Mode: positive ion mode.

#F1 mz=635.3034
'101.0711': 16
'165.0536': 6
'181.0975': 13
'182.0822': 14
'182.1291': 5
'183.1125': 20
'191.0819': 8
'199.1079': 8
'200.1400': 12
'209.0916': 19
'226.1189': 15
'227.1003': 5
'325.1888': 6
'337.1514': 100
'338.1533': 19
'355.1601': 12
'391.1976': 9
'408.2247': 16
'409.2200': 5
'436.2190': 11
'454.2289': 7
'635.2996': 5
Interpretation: [M+H]+ of C29H42N6O10; a weak lead is CC(C)C(NC(=O)C(CCC(N)=O)NC(=O)C1CCCN1C(=O)C(N)CCC(=O)O)C(=O)NC(Cc1ccc(O)cc1)C(=O)O or something close to it. Confidence 0.63. It comes off at 2.8 min.
Chance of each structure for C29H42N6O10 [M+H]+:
  CC(C)C(NC(=O)C(CCC(N)=O)NC(=O)C1CCCN1C(=O)C(N)CCC(=O)O)C(=O)NC(Cc1ccc(O)cc1)C(=O)O (0.63)
  none of these (0.37)
Fragment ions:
  101.0711: C4H9N2O+
  181.0975: C9H13N2O2+
  182.0822: C9H12NO3+
  182.1291: C9H16N3O+
  183.1125: C9H15N2O2+
  191.0819: C10H11N2O2+
  199.1079: C9H15N2O3+
  200.1400: C9H18N3O2+
  209.0916: C10H13N2O3+
  226.1189: C10H16N3O3+
  337.1514: C15H21N4O5+
  408.2247: C19H30N5O5+
  409.2200: C18H29N6O5+
  454.2289: C20H32N5O7+
  635.2996: precursor

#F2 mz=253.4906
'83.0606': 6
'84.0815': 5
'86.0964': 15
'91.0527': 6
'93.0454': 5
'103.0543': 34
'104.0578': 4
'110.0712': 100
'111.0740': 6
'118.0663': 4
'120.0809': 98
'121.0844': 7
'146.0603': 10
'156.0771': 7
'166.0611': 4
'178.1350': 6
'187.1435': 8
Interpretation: No annotation. It comes off at 3.0 min.

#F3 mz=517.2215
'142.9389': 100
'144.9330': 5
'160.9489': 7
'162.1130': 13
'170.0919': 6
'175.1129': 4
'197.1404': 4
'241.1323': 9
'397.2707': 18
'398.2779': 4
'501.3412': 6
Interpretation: By mass alone: 170.0919 C7H12N3O2+, 162.1130 C7H16NO3+. It comes off at 4.9 min.

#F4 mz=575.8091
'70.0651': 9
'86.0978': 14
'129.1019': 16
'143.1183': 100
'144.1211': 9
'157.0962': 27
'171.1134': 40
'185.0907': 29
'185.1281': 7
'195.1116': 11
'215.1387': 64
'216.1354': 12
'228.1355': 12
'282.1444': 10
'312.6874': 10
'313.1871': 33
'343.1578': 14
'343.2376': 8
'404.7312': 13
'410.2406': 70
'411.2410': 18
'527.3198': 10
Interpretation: By mass alone: 171.1134 C8H15N2O2+, 143.1183 C7H15N2O+, 70.0651 C4H8N+. It comes off at 2.9 min.

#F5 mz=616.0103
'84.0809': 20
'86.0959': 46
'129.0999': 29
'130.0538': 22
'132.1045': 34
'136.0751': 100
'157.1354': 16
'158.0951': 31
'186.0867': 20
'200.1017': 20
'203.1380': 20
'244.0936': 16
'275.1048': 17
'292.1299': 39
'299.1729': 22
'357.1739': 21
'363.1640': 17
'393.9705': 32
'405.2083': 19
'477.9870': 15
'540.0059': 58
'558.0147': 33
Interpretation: By mass alone: 86.0959 C5H12N+, 84.0809 C5H10N+. It comes off at 4.4 min.

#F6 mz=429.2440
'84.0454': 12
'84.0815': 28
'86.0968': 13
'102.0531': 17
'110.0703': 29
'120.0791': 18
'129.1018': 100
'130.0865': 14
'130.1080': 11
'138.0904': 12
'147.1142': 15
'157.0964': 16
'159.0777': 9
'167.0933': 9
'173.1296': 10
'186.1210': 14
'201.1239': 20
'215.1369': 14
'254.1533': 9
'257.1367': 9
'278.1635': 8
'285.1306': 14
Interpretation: By mass alone: 130.0865 C6H12NO2+, 86.0968 C5H12N+. It comes off at 3.1 min.

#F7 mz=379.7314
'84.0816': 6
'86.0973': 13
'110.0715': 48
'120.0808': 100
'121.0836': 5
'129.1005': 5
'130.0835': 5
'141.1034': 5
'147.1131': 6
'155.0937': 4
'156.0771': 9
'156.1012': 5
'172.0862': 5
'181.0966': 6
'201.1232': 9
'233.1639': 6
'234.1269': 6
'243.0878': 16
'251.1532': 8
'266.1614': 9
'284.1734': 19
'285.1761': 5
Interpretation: By mass alone: 156.0771 C6H10N3O2+, 147.1131 C6H15N2O2+, 120.0808 C8H10N+, 110.0715 C5H8N3+. It comes off at 3.0 min.

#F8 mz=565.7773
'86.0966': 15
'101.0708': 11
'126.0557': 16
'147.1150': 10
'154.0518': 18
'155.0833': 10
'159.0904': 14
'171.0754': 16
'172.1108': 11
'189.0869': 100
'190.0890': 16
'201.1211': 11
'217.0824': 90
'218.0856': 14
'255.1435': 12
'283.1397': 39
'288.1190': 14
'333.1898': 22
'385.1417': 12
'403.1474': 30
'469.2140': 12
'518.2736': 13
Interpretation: By mass alone: 101.0708 C4H9N2O+, 86.0966 C5H12N+. It comes off at 3.1 min.

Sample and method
Organism: Acinonyx jubatus
Instrument: maXis
Study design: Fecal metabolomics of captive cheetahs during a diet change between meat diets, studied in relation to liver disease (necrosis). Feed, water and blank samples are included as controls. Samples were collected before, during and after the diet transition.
Method: C18 positive ESI maXis
Time: DAY 181
Health: healthy
Material: feces
Title: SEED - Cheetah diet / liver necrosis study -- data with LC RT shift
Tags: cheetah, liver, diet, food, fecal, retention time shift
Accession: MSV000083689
